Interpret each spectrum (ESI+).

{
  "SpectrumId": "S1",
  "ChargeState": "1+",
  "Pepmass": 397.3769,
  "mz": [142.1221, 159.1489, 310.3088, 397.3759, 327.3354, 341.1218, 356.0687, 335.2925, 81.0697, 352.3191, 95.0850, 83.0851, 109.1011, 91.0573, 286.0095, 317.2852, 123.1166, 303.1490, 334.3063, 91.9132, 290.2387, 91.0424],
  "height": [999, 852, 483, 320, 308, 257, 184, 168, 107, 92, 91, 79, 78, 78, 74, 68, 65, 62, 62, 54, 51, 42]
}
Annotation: Fragment formulas: 327.3354 C20H43N2O+, 310.3088 C20H40NO+, 159.1489 C8H19N2O+, 142.1221 C8H16NO+. [M+H]+ of C24H48N2O2; probably N-[4-(decanoylamino)butyl]decanamide, CCCCCCCCCC(=O)NCCCCNC(=O)CCCCCCCCC or a near isomer. Confidence 0.75. Observed at 670 s.

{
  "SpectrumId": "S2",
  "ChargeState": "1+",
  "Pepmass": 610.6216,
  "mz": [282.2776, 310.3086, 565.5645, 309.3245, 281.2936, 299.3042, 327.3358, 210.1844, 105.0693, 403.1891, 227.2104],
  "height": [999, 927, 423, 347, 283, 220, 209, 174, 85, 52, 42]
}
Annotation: Precursor loses C2H7N to 565.5645. Peaks explained: 565.5645 C36H73N2O2+, 310.3086 C20H40NO+, 309.3245 C20H41N2+, 299.3042 C18H39N2O+, 282.2776 C18H36NO+, 281.2936 C18H37N2+. Best ion formula, uncertain: C38H80N3O2+. Confidence 0.58. Observed at 675 s.
Ranked candidates for C38H76N2O2 [M+NH4]+: 0.47 CCCCCCCCCCCCCCCCCC(=O)NCCNC(=O)CCCCCCCCCCCCCCCCC; 0.53 something else

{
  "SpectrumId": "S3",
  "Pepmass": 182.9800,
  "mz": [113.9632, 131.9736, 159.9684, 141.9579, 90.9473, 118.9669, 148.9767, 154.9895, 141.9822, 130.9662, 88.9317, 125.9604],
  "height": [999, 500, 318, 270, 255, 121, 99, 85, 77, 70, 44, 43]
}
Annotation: Likely inorganic or metal-containing ion. Confidence 0.80. Observed at 676 s.

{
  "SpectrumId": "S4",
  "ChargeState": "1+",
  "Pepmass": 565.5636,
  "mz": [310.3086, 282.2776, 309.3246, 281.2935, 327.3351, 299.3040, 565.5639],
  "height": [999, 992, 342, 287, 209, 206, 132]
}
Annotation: Fragment formulas: 310.3086 C20H40NO+, 282.2776 C18H36NO+. [M+H]+ of C36H72N2O2; probably N-[2-(hexadecanoylamino)ethyl]octadecanamide, CCCCCCCCCCCCCCCCCC(=O)NCCNC(=O)CCCCCCCCCCCCCCC or a near isomer. Likely class: Fatty Acyls. Confidence 0.73. Observed at 677 s.
Ranked candidates for C36H72N2O2 [M+H]+: 0.73 N-[2-(hexadecanoylamino)ethyl]octadecanamide, CCCCCCCCCCCCCCCCCC(=O)NCCNC(=O)CCCCCCCCCCCCCCC; 0.27 something else

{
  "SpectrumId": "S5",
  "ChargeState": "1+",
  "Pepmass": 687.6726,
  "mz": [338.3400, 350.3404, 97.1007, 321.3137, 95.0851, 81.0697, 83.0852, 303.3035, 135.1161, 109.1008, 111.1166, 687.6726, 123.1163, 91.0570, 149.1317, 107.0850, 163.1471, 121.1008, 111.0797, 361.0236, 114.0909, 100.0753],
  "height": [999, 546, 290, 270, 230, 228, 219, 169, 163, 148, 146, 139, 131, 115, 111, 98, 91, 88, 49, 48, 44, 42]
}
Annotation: Tentatively N-[[[(Z)-docos-13-enoyl]amino]methyl]docos-13-enamide, CCCCCCCCC=CCCCCCCCCCCCC(=O)NCNC(=O)CCCCCCCCCCCC=CCCCCCCCC or a related isomer (C45H86N2O2, [M+H]+). Confidence 0.63. Observed at 679 s.
Ranked candidates for C45H86N2O2 [M+H]+: 0.63 N-[[[(Z)-docos-13-enoyl]amino]methyl]docos-13-enamide, CCCCCCCCC=CCCCCCCCCCCCC(=O)NCNC(=O)CCCCCCCCCCCC=CCCCCCCCC; 0.37 something else

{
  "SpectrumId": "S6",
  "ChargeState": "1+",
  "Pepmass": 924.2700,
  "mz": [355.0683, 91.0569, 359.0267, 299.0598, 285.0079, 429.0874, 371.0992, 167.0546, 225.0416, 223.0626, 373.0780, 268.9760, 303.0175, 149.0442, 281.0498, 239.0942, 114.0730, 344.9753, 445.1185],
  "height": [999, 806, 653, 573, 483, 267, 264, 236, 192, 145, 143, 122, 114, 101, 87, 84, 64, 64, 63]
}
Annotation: Likely siloxane background ion. Confidence 0.95. Observed at 681 s.

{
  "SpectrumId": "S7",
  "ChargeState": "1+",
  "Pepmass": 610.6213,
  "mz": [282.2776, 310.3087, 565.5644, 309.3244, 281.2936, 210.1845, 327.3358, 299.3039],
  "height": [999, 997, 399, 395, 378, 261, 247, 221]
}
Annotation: Precursor loses C2H7N to 565.5644. Main product ions: 565.5644 C36H73N2O2+, 310.3087 C20H40NO+, 309.3244 C20H41N2+, 282.2776 C18H36NO+. Best ion formula, uncertain: C38H80N3O2+. Confidence 0.58. Observed at 682 s.
Ranked candidates for C38H76N2O2 [M+NH4]+: 0.47 CCCCCCCCCCCCCCCCCC(=O)NCCNC(=O)CCCCCCCCCCCCCCCCC; 0.53 something else

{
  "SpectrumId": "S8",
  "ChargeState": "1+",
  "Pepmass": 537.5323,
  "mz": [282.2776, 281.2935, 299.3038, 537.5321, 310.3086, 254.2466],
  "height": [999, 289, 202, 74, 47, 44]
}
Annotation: Assigned ions: 282.2776 C18H36NO+, 281.2935 C18H37N2+. Tentatively N-[2-(hexadecanoylamino)ethyl]hexadecanamide, CCCCCCCCCCCCCCCC(=O)NCCNC(=O)CCCCCCCCCCCCCCC or a related isomer (C34H68N2O2, [M+H]+). Likely class: Fatty Acyls. Confidence 0.57. Observed at 683 s.
Ranked candidates for C34H68N2O2 [M+H]+: 0.57 N-[2-(hexadecanoylamino)ethyl]hexadecanamide, CCCCCCCCCCCCCCCC(=O)NCCNC(=O)CCCCCCCCCCCCCCC; 0.04 CCCCCCCCCCCCCCCCCC(=O)NCCNC(=O)CCCCCCCCCCCCC (in silico); 0.39 something else

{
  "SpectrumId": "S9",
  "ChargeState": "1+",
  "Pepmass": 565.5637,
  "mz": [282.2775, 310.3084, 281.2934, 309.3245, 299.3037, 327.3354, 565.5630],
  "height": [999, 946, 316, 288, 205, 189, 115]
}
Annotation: Fragments: 327.3354 C20H43N2O+, 310.3084 C20H40NO+, 309.3245 C20H41N2+, 299.3037 C18H39N2O+, 282.2775 C18H36NO+, 281.2934 C18H37N2+. [M+H]+ of C36H72N2O2; probably N-[2-(hexadecanoylamino)ethyl]octadecanamide, CCCCCCCCCCCCCCCCCC(=O)NCCNC(=O)CCCCCCCCCCCCCCC or a near isomer. Likely class: Fatty Acyls. Confidence 0.73. Observed at 684 s.
Ranked candidates for C36H72N2O2 [M+H]+: 0.73 N-[2-(hexadecanoylamino)ethyl]octadecanamide, CCCCCCCCCCCCCCCCCC(=O)NCCNC(=O)CCCCCCCCCCCCCCC; 0.27 something else

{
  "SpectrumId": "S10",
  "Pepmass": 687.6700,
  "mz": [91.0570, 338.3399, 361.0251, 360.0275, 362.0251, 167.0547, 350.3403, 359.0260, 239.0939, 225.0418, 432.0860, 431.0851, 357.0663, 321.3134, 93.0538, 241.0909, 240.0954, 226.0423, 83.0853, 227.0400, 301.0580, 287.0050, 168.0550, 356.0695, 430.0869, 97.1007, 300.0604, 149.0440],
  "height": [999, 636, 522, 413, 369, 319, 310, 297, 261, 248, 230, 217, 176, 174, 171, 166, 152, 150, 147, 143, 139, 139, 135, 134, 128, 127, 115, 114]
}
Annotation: Best ion formula, uncertain: C45H87N2O2+. This scan alone may not settle the call. Much of the strong signal is not assigned to this ion. Observed at 685 s.

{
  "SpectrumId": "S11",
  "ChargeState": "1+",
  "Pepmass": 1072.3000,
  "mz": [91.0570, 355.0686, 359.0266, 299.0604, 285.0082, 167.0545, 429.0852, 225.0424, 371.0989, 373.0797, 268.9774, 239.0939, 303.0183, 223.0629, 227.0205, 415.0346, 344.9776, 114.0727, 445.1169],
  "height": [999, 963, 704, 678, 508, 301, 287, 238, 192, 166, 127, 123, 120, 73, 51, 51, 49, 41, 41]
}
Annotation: Likely siloxane background ion. Confidence 0.95. Observed at 686 s.

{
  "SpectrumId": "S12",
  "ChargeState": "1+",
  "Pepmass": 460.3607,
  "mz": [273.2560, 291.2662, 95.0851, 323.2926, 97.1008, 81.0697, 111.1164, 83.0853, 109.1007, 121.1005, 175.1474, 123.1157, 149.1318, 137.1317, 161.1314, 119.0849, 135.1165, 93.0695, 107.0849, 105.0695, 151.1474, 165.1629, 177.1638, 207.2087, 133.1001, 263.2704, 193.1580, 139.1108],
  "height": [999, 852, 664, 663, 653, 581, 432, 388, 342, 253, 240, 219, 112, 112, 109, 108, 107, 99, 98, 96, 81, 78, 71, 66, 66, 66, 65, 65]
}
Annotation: Fragments: 323.2926 C21H39O2+, 97.1008 C7H13+, 95.0851 C7H11+, 81.0697 C6H9+. C25H50NO6+; most likely C25H46O6 as [M+NH4]+. No structure assigned. Likely class: Fatty Acyls. Confidence 0.99. Observed at 687 s.

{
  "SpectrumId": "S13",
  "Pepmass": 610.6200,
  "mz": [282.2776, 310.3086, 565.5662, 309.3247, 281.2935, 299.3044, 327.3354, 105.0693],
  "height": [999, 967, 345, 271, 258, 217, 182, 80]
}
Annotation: Low-mass fragments fit 105.0693 C8H9+. Candidate ion formulas, none certain: C38H80N3O2+ (89% of fragment height). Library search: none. Observed at 687 s.

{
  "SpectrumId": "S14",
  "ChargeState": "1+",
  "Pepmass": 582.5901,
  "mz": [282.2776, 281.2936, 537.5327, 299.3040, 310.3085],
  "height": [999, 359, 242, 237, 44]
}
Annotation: Precursor loses C2H7N to 537.5327. Tentatively N-[2-(hexadecanoylamino)ethyl]octadecanamide, CCCCCCCCCCCCCCCCCC(=O)NCCNC(=O)CCCCCCCCCCCCCCC or a related isomer (C36H72N2O2, [M+NH4]+). Confidence 0.65. Observed at 689 s.
Ranked candidates for C36H72N2O2 [M+NH4]+: 0.65 N-[2-(hexadecanoylamino)ethyl]octadecanamide, CCCCCCCCCCCCCCCCCC(=O)NCCNC(=O)CCCCCCCCCCCCCCC; 0.35 something else

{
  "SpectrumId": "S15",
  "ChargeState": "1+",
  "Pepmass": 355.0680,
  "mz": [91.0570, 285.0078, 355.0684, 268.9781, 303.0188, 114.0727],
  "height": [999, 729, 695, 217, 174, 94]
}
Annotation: Likely siloxane background ion. Confidence 0.95. Observed at 690 s.

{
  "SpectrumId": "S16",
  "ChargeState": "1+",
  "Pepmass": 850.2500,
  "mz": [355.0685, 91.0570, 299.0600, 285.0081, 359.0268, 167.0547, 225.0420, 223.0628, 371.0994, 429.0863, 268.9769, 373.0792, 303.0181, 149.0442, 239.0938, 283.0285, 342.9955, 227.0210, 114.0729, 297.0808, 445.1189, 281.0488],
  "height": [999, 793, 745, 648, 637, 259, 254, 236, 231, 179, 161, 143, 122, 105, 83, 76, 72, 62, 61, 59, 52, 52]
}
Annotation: Likely siloxane background ion. Confidence 0.95. Observed at 692 s.

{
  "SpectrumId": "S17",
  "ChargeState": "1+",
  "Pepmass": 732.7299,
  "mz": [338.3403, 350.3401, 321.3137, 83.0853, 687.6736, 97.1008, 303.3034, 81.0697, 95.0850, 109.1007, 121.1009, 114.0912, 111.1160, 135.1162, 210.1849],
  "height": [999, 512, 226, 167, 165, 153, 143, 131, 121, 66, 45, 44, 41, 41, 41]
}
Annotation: Precursor loses C2H7N to 687.6736. Low-mass fragments fit 109.1007 C8H13+, 97.1008 C7H13+, 95.0850 C7H11+, 83.0853 C6H11+, 81.0697 C6H9+. Candidate ion formulas, none certain: C47H94N3O2+ (92% of fragment height). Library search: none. Observed at 693 s.

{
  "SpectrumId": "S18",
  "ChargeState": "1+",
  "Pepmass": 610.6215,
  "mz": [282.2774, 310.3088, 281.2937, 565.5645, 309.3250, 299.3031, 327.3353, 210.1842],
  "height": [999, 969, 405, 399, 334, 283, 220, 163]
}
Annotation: Precursor loses C2H7N to 565.5645. Fragments: 565.5645 C36H73N2O2+, 310.3088 C20H40NO+, 282.2774 C18H36NO+, 281.2937 C18H37N2+. Best ion formula, uncertain: C38H80N3O2+. Confidence 0.58. Observed at 694 s.
Ranked candidates for C38H76N2O2 [M+NH4]+: 0.47 CCCCCCCCCCCCCCCCCC(=O)NCCNC(=O)CCCCCCCCCCCCCCCCC; 0.53 something else

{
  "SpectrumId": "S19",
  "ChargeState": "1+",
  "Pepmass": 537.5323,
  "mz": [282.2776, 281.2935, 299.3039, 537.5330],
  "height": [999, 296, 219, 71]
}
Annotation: Peaks explained: 299.3039 C18H39N2O+, 282.2776 C18H36NO+, 281.2935 C18H37N2+. Tentatively N-[2-(hexadecanoylamino)ethyl]hexadecanamide, CCCCCCCCCCCCCCCC(=O)NCCNC(=O)CCCCCCCCCCCCCCC or a related isomer (C34H68N2O2, [M+H]+). Confidence 0.57. Observed at 694 s.
Ranked candidates for C34H68N2O2 [M+H]+: 0.57 N-[2-(hexadecanoylamino)ethyl]hexadecanamide, CCCCCCCCCCCCCCCC(=O)NCCNC(=O)CCCCCCCCCCCCCCC; 0.04 CCCCCCCCCCCCCCCCCC(=O)NCCNC(=O)CCCCCCCCCCCCC (in silico); 0.39 something else

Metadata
Source given for the study: environmental samples
Acquired on: Q Exactive
Material: soil dissolved organic matter
Extract: solid phase extraction (PPL), methanol
Method: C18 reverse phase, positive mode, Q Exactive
Setting: Amazon rain-forest soil
Dataset: Soil DOM
Keywords: DOM, Dissolved Organic Matter, Environmnetal Metabolomics, Soil
